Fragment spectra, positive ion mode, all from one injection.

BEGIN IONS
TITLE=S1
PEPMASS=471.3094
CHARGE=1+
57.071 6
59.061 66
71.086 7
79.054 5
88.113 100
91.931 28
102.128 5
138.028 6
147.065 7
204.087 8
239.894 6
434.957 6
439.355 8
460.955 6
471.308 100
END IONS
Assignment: Best ion formula, uncertain: C24H48KO6+. This ion alone may not settle the call. Much of the strong signal is not assigned to this ion. RT 6.1 min.

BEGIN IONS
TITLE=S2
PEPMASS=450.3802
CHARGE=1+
57.034 12 C3H5O+
57.071 11 C4H9+
59.061 100
60.065 3
67.055 4
69.071 5 C5H9+
71.086 14 C5H11+
75.045 18 C3H7O2+
81.071 7 C6H9+
83.086 5 C6H11+
85.102 11 C6H13+
95.086 11 C7H11+
97.102 7 C7H13+
109.102 6 C8H13+
123.117 4
131.071 7 C6H11O3+
267.269 6
341.306 40 C21H41O3+
342.309 7
415.343 56 C24H47O5+ (loss of H2O + NH3)
416.346 11
END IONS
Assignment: Best ion formula, uncertain: C24H52NO6+. RT 6.1 min.
Possible structures for C24H48O6 [M+NH4]+ (probability): 3-(2,3-Dihydroxypropoxy)-2-hydroxypropyl stearate, CCCCCCCCCCCCCCCCCC(=O)OCC(O)COCC(O)CO, p=33%; CCCCCCCCCCCCCCCCCC(=O)OC(CO)COCC(O)CO, p=4%; CC(C)CCCCCCCCCCCCCCC(=O)OCC(O)COCC(O)CO, p=3%; other, p=60%

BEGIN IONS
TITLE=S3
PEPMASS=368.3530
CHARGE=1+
55.055 3 C4H7+
57.071 6 C4H9+
59.061 14
67.055 10 C5H7+
69.071 27 C5H9+
71.086 3 C5H11+
75.930 2
81.070 16 C6H9+
83.086 26 C6H11+
88.113 13 C5H14N+
91.930 13
91.935 4
93.070 5 C7H9+
95.086 19 C7H11+
97.102 21 C7H13+
100.076 6 C5H10NO+
103.076 6 C5H11O2+
107.086 3 C8H11+
109.102 3 C8H13+
111.118 3 C8H15+
119.923 2
123.117 5 C9H15+
137.173 3
164.920 4
209.093 2
210.186 3 C13H24NO+
233.274 2
319.301 4 C22H39O+ (loss of CH7NO)
319.942 3
336.327 45 C22H42NO+ (loss of CH4O)
337.329 6
368.353 100 precursor
END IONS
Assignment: Ion C23H46NO2+, likely [M+H]+ of C23H45NO2; structure open. This scan alone may not settle the call. RT 6.1 min.

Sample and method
Source: Homo sapiens
Acquired on: Q-Exactive
Preparation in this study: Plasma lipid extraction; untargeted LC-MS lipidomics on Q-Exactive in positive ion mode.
Method: positive mode LC-MS, Q-Exactive
Clinical group: early-stage lung cancer
Material: plasma
Project: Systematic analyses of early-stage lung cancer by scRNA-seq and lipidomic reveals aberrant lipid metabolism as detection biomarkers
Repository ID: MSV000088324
